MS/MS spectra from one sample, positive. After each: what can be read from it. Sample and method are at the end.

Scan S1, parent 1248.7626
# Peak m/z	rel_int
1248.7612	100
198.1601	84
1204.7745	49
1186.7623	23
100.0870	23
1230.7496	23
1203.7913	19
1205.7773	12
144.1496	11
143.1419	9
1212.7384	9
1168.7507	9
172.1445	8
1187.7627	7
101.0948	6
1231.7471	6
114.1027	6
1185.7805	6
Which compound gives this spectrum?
Neutral losses: H2O to 1230.7496, CO2 to 1204.7745. Low-mass fragments fit 172.1445 C8H18N3O+, 144.1496 C7H18N3+, 114.1027 C5H12N3+, 100.0870 C4H10N3+. Formula: undetermined. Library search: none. Observed at 4.8 min.

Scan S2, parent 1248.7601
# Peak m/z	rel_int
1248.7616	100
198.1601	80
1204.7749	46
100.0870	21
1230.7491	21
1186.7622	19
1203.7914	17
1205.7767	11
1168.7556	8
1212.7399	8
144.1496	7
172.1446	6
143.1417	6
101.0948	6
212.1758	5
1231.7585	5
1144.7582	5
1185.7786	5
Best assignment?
Best ion formula, uncertain: C62H110N3O22+. Another ion of the same compound would help confirm this. Observed at 4.8 min.
Assigned peaks: 1248.7616: C62H110N3O22+ (precursor) | 1230.7491: C62H108N3O21+ (H2O lost) | 1212.7399: C62H106N3O20+ (2 H2O lost) | 212.1758: C11H22N3O+ | 198.1601: C10H20N3O+ | 172.1446: C8H18N3O+ | 144.1496: C7H18N3+ | 100.0870: C4H10N3+

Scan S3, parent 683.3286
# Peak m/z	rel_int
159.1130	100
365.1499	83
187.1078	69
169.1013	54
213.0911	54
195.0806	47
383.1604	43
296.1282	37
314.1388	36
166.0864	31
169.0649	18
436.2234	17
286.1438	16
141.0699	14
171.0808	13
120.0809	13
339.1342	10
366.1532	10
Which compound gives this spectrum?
Low-mass fragments fit 169.1013 C13H13+, 166.0864 C9H12NO2+, 159.1130 C7H15N2O2+, 141.0699 C11H9+, 120.0809 C8H10N+. Candidate ion formulas, none certain: C35H47N4O10+ (score 0.13, explains 100%). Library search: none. Observed at 4.8 min.

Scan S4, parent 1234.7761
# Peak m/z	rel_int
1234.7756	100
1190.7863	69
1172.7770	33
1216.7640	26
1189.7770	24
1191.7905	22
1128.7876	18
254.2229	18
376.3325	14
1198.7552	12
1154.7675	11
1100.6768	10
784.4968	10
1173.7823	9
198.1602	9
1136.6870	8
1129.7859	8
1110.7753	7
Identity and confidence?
Best ion formula, uncertain: C63H112N9O9S3+. Observed at 4.8 min.
Assigned peaks: 1234.7756: C63H112N9O9S3+ (precursor) | 1216.7640: C63H110N9O8S3+ (H2O lost) | 1198.7552: C63H108N9O7S3+ (2 H2O lost) | 1190.7863: C62H112N9O7S3+ (CO2 lost) | 1189.7770: C62H111N9O7S3+• | 1172.7770: C62H110N9O6S3+ (CH2O3 lost) | 1154.7675: C63H108N7O8S2+ (H4N2OS lost) | 1136.6870: C58H102N7O9S3+ (C5H10N2 lost) | 1129.7859: C61H109N8O7S2+ (C2H3NO2S lost) | 376.3325: C23H42N3O+ | 254.2229: C14H28N3O+ | 198.1602: C10H20N3O+

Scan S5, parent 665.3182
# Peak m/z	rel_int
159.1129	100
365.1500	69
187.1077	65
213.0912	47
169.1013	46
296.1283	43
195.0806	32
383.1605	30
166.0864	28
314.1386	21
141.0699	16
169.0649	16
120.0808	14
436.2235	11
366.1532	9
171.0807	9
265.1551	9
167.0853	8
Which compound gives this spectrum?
Low-mass fragments fit 169.1013 C13H13+, 166.0864 C9H12NO2+, 159.1129 C7H15N2O2+, 141.0699 C11H9+, 120.0808 C8H10N+. Candidate ion formulas, none certain: C35H45N4O9+ (score 0.13, explains 100%). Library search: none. Observed at 4.8 min.

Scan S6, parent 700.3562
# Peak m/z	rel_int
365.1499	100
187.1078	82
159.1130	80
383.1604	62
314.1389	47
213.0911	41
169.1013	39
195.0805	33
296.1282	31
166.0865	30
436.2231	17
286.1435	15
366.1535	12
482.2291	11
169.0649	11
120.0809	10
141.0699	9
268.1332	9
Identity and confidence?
Low-mass fragments fit 169.1013 C13H13+, 166.0865 C9H12NO2+, 159.1130 C7H15N2O2+, 141.0699 C11H9+, 120.0809 C8H10N+. Formula: undetermined. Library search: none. Observed at 4.8 min.

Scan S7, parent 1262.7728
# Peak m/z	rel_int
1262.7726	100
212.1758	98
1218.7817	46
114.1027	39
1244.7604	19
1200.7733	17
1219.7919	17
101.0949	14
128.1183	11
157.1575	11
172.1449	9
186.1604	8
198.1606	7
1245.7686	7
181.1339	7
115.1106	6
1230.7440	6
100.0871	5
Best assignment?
Neutral losses: H2O to 1244.7604, CO2 to 1218.7817. Low-mass fragments fit 172.1449 C8H18N3O+, 128.1183 C6H14N3+, 114.1027 C5H12N3+, 100.0871 C4H10N3+. Formula: undetermined. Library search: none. Observed at 4.9 min.

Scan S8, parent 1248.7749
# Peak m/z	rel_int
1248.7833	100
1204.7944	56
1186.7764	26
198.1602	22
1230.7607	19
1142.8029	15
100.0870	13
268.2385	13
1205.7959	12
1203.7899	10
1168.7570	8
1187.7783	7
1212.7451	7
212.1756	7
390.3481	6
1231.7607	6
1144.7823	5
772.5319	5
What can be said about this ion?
Low-mass fragments fit 100.0870 C4H10N3+. Formula: undetermined. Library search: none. Observed at 4.9 min.

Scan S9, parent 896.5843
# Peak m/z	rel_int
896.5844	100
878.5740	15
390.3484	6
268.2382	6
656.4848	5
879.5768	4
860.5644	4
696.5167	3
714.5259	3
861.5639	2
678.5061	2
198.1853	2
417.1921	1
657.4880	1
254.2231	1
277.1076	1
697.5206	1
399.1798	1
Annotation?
Neutral losses: H2O to 878.5740, 2 H2O to 860.5644. Formula: undetermined. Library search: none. Observed at 4.9 min.

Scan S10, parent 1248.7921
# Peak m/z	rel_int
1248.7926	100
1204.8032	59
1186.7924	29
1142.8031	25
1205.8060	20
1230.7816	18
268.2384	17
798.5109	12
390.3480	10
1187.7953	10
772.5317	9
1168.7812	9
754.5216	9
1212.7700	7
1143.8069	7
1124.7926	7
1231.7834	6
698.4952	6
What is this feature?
Neutral losses: H2O to 1230.7816, 2 H2O to 1212.7700, CO2 to 1204.8032. Formula: undetermined. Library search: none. Observed at 4.9 min.

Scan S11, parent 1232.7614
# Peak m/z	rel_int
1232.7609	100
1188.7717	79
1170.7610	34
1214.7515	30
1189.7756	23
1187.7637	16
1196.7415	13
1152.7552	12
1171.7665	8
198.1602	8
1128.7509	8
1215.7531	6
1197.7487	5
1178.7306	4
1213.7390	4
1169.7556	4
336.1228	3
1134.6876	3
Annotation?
Likely formula C62H109N3O21 ([M+H]+, ion C62H110N3O21+). Observed at 4.9 min.
Assigned peaks: 1232.7609: C62H110N3O21+ (precursor) | 1214.7515: C62H108N3O20+ (H2O lost) | 1196.7415: C62H106N3O19+ (2 H2O lost) | 1188.7717: C61H110N3O19+ (CO2 lost) | 1187.7637: C61H109N3O19+• | 1178.7306: C62H104N3O18+ (3 H2O lost) | 1170.7610: C61H108N3O18+ (CH2O3 lost) | 1152.7552: C61H106N3O17+ (CH4O4 lost) | 1134.6876: C56H100N3O20+ (C6H10O lost) | 1128.7509: C59H106N3O17+ (C3H4O4 lost) | 336.1228: C20H18NO4+ | 198.1602: C10H20N3O+
Structure candidates for C62H109N3O21 [M+H]+, most likely first: CN=C(N)NCCCC=CCCCC(C)CC(C)C1OC(=O)C(C)C(O)CCC(C)C(O)CC(O)C(C)C(O)CCC(C)C(O)CC2(O)OC(CC(OC(=O)CC(O)O)CC(O)CC(O)C(C)C(O)C=CC=CC1C)CC(OC(=O)CC(=O)O)C2O (10%) | something else (90%)

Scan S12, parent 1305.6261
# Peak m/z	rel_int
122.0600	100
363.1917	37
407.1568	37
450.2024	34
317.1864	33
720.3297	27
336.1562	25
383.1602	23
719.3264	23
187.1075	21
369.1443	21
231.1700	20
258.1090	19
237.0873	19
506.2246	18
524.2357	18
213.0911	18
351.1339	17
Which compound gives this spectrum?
Low-mass fragments fit 122.0600 C7H8NO+. Formula: undetermined. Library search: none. Observed at 5.0 min.

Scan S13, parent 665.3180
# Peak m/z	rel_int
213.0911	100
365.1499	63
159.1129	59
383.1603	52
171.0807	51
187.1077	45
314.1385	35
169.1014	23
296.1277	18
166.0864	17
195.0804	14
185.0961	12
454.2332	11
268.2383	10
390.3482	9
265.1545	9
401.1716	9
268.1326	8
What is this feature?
Low-mass fragments fit 169.1014 C13H13+, 166.0864 C9H12NO2+, 159.1129 C7H15N2O2+. Candidate ion formulas, none certain: C35H45N4O9+ (score 0.08, explains 94%). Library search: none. Observed at 5.0 min.

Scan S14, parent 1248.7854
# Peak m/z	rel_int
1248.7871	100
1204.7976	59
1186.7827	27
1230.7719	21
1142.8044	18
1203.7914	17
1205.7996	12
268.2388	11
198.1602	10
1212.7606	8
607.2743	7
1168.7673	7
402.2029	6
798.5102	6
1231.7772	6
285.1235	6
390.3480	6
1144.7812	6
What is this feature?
Neutral losses: CO2 to 1204.7976. Formula: undetermined. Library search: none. Observed at 5.0 min.

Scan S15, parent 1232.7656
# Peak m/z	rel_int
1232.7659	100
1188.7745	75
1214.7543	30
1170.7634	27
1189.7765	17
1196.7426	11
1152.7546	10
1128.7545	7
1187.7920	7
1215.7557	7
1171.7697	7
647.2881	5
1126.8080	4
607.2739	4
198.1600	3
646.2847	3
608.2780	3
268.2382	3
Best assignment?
Likely formula C62H109N3O21 ([M+H]+, ion C62H110N3O21+). Observed at 5.0 min.
Assigned peaks: 1232.7659: C62H110N3O21+ (precursor) | 1214.7543: C62H108N3O20+ (H2O lost) | 1196.7426: C62H106N3O19+ (2 H2O lost) | 1188.7745: C61H110N3O19+ (CO2 lost) | 1170.7634: C61H108N3O18+ (CH2O3 lost) | 1152.7546: C61H106N3O17+ (CH4O4 lost) | 1128.7545: C59H106N3O17+ (C3H4O4 lost) | 198.1600: C10H20N3O+
Structure candidates for C62H109N3O21 [M+H]+, most likely first: CN=C(N)NCCCC=CCCCC(C)CC(C)C1OC(=O)C(C)C(O)CCC(C)C(O)CC(O)C(C)C(O)CCC(C)C(O)CC2(O)OC(CC(OC(=O)CC(O)O)CC(O)CC(O)C(C)C(O)C=CC=CC1C)CC(OC(=O)CC(=O)O)C2O (10%) | something else (90%)

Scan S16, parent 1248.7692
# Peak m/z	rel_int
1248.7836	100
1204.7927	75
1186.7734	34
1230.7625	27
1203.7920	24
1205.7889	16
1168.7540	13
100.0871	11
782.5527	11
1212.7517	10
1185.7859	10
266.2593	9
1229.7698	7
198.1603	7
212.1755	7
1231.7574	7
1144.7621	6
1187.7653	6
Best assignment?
Low-mass fragments fit 100.0871 C4H10N3+. Formula: undetermined. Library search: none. Observed at 5.0 min.

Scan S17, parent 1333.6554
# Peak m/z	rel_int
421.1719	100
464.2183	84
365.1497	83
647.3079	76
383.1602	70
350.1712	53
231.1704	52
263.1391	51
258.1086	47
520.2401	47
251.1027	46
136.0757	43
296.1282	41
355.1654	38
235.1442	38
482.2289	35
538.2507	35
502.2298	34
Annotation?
Low-mass fragments fit 136.0757 C8H10NO+. Formula: undetermined. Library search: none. Observed at 5.0 min.

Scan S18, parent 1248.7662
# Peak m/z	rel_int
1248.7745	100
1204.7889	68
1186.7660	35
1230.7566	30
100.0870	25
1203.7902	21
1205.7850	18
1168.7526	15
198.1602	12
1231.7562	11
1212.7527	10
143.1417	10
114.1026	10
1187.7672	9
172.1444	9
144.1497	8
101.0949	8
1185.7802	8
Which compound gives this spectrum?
Neutral losses: H2O to 1230.7566. Low-mass fragments fit 172.1444 C8H18N3O+, 144.1497 C7H18N3+, 114.1026 C5H12N3+, 100.0870 C4H10N3+. Formula: undetermined. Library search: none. Observed at 5.0 min.

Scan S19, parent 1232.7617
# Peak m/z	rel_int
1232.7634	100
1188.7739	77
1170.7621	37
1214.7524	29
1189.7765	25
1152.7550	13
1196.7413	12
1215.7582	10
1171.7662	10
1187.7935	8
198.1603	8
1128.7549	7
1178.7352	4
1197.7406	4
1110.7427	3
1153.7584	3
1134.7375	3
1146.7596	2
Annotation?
Likely formula C62H109N3O21 ([M+H]+, ion C62H110N3O21+). Observed at 5.0 min.
Assigned peaks: 1232.7634: C62H110N3O21+ (precursor) | 1214.7524: C62H108N3O20+ (H2O lost) | 1196.7413: C62H106N3O19+ (2 H2O lost) | 1188.7739: C61H110N3O19+ (CO2 lost) | 1178.7352: C62H104N3O18+ (3 H2O lost) | 1170.7621: C61H108N3O18+ (CH2O3 lost) | 1152.7550: C61H106N3O17+ (CH4O4 lost) | 1128.7549: C59H106N3O17+ (C3H4O4 lost) | 198.1603: C10H20N3O+
Structure candidates for C62H109N3O21 [M+H]+, most likely first: CN=C(N)NCCCC=CCCCC(C)CC(C)C1OC(=O)C(C)C(O)CCC(C)C(O)CC(O)C(C)C(O)CCC(C)C(O)CC2(O)OC(CC(OC(=O)CC(O)O)CC(O)CC(O)C(C)C(O)C=CC=CC1C)CC(OC(=O)CC(=O)O)C2O (10%) | something else (90%)

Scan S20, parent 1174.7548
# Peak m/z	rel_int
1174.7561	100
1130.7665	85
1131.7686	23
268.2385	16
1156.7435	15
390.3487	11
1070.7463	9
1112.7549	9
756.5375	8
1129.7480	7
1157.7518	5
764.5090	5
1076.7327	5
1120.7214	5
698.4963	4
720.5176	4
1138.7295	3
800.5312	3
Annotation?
Neutral losses: H2O to 1156.7435, CO2 to 1130.7665. Formula: undetermined. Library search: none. Observed at 5.1 min.

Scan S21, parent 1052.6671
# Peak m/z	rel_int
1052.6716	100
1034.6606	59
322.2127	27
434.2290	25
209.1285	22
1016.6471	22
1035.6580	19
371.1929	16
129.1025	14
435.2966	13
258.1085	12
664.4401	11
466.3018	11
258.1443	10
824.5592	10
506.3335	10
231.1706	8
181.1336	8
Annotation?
Neutral losses: 2 H2O to 1016.6471. Low-mass fragments fit 129.1025 C6H13N2O+. Formula: undetermined. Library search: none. Observed at 5.1 min.

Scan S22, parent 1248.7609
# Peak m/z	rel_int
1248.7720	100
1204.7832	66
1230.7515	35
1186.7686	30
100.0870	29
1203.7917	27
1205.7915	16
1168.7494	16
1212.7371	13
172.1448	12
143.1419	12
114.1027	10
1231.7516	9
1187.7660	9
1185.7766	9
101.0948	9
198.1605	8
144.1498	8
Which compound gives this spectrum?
Neutral losses: H2O to 1230.7515. Low-mass fragments fit 172.1448 C8H18N3O+, 144.1498 C7H18N3+, 114.1027 C5H12N3+, 100.0870 C4H10N3+. Formula: undetermined. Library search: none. Observed at 5.1 min.

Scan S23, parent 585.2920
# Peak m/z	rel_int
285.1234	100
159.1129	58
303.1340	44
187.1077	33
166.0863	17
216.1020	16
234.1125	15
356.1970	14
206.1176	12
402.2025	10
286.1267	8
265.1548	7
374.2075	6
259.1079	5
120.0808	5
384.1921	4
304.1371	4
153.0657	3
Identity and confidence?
Likely formula C30H40N4O8 ([M+H]+, ion C30H41N4O8+). Class: Carboxylic acids and derivatives. Observed at 5.1 min.
Assigned peaks: 402.2025: C21H28N3O5+ (C9H13NO3 lost) | 384.1921: C21H26N3O4+ | 374.2075: C20H28N3O4+ | 356.1970: C20H26N3O3+ | 303.1340: C16H19N2O4+ | 285.1234: C16H17N2O3+ | 265.1548: C14H21N2O3+ | 259.1079: C14H15N2O3+ | 234.1125: C13H16NO3+ | 216.1020: C13H14NO2+ | 206.1176: C12H16NO2+ | 187.1077: C8H15N2O3+ | 166.0863: C9H12NO2+ | 159.1129: C7H15N2O2+ | 120.0808: C8H10N+

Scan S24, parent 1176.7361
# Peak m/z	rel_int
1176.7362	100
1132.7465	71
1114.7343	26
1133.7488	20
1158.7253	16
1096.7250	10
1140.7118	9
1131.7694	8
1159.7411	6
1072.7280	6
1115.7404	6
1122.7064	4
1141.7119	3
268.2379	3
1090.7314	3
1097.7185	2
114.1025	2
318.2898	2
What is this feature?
Neutral losses: H2O to 1158.7253, CO2 to 1132.7465. Formula: undetermined. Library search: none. Observed at 5.1 min.

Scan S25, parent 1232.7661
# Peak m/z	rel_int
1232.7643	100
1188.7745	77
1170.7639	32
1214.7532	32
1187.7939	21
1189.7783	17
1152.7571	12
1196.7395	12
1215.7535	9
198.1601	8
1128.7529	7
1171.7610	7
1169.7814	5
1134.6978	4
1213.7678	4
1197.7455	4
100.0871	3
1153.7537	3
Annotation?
Likely formula C62H109N3O21 ([M+H]+, ion C62H110N3O21+). Observed at 5.1 min.
Assigned peaks: 1232.7643: C62H110N3O21+ (precursor) | 1214.7532: C62H108N3O20+ (H2O lost) | 1196.7395: C62H106N3O19+ (2 H2O lost) | 1188.7745: C61H110N3O19+ (CO2 lost) | 1170.7639: C61H108N3O18+ (CH2O3 lost) | 1128.7529: C59H106N3O17+ (C3H4O4 lost) | 198.1601: C10H20N3O+ | 100.0871: C4H10N3+
Structure candidates for C62H109N3O21 [M+H]+, most likely first: CN=C(N)NCCCC=CCCCC(C)CC(C)C1OC(=O)C(C)C(O)CCC(C)C(O)CC(O)C(C)C(O)CCC(C)C(O)CC2(O)OC(CC(OC(=O)CC(O)O)CC(O)CC(O)C(C)C(O)C=CC=CC1C)CC(OC(=O)CC(=O)O)C2O (10%) | something else (90%)

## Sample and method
Sample origin: Streptomyces sp.
Acquired on: Q Exactive
Material: culture extract
Medium: ISP-2 agar
Extract: methanol
Time: 14 days
Method: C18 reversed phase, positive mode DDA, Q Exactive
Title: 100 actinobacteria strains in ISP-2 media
